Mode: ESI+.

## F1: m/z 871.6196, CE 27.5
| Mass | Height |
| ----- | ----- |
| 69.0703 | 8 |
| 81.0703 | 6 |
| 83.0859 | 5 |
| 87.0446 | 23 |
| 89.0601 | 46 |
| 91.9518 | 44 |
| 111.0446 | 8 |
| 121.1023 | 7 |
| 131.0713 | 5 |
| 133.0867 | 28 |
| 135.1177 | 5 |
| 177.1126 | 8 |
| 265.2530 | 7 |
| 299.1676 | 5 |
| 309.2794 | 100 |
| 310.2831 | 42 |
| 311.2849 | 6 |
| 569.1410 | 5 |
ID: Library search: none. Formula: undetermined. Fragments with one fitting formula: 135.1177 C10H15+, 121.1023 C9H13+, 89.0601 C4H9O2+, 87.0446 C4H7O2+, 83.0859 C6H11+, 81.0703 C6H9+, 69.0703 C5H9+. The spectrum may be mixed. RT = 8.1 min

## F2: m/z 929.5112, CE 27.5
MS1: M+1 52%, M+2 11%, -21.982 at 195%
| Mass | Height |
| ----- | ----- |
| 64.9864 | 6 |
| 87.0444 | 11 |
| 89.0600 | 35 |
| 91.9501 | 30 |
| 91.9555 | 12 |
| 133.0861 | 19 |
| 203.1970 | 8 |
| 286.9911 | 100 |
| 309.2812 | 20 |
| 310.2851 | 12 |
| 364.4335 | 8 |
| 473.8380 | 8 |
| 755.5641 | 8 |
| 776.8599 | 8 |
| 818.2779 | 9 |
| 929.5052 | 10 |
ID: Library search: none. Formula: undetermined. Fragments with one fitting formula: 89.0600 C4H9O2+, 87.0444 C4H7O2+. RT = 8.1 min

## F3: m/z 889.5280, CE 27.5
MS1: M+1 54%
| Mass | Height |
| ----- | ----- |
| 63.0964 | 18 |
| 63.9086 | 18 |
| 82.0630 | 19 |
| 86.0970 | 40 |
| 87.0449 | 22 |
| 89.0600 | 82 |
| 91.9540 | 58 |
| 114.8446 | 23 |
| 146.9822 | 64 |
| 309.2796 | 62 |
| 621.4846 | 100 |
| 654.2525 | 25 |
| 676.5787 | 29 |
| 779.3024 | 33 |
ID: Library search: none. Formula: undetermined. Fragments with one fitting formula: 89.0600 C4H9O2+, 87.0449 C4H7O2+, 86.0970 C5H12N+. RT = 8.2 min

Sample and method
Sample origin: Mus musculus
Instrument: Thermo Q Exactive Orbitrap
Material: blood plasma
Medium: control diet
Treatment: vehicle
Sample: sample source: Plasma; diet: ctrl
Title: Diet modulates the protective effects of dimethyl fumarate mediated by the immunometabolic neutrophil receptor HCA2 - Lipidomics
